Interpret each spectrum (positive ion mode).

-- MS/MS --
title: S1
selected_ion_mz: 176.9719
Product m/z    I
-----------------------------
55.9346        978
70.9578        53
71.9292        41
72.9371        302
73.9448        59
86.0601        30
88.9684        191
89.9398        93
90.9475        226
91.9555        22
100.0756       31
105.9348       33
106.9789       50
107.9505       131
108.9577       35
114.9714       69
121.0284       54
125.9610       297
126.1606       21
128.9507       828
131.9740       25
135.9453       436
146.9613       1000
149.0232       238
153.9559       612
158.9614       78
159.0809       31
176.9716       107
Likely inorganic or metal-containing ion. Retention 73 s.

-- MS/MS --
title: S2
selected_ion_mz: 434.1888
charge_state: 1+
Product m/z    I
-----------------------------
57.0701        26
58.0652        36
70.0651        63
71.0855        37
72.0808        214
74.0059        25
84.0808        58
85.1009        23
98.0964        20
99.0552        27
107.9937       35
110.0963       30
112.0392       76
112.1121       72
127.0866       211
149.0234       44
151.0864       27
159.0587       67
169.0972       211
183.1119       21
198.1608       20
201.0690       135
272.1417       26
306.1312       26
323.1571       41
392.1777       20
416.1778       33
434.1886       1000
Ion C17H32N5O4S2+, likely [M+H]+ of C17H31N5O4S2; structure open. Likely class: Carboxylic acids and derivatives. Retention 73 s.
Assigned peaks: 434.1886 = C17H32N5O4S2+ (precursor); 416.1778 = C17H30N5O3S2+ (loss of H2O); 392.1777 = C15H30N5O3S2+ (loss of C2H2O); 323.1571 = C12H27N4O2S2+; 272.1417 = C12H22N3O2S+; 198.1608 = C10H20N3O+; 183.1119 = C9H15N2O2+; 169.0972 = C8H13N2O2+; 159.0587 = C6H11N2OS+; 151.0864 = C8H11N2O+; 149.0234 = C8H5O3+; 127.0866 = C6H11N2O+; 112.1121 = C7H14N+; 112.0392 = C5H6NO2+; 110.0963 = C7H12N+; 107.9937 = C2H6NS2+; 99.0552 = C4H7N2O+; 98.0964 = C6H12N+; 85.1009 = C6H13+; 84.0808 = C5H10N+; 74.0059 = C2H4NS+; 72.0808 = C4H10N+; 71.0855 = C5H11+; 70.0651 = C4H8N+; 58.0652 = C3H8N+; 57.0701 = C4H9+

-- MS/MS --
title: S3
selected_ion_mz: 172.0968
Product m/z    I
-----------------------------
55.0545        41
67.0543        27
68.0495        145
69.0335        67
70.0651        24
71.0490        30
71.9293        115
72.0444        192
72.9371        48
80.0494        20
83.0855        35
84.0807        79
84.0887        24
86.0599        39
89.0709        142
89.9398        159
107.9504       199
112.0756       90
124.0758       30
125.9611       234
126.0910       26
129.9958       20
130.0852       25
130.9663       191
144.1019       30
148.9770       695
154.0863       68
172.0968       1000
Best ion formula, uncertain: C8H14NO3+. Some main peaks are unassigned, so the spectrum may be mixed. Retention 73 s.

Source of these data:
Species: Mus musculus
MS platform: Q Exactive
This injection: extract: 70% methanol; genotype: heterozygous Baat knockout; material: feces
Study: BAAT knockout mouse metabolome
MassIVE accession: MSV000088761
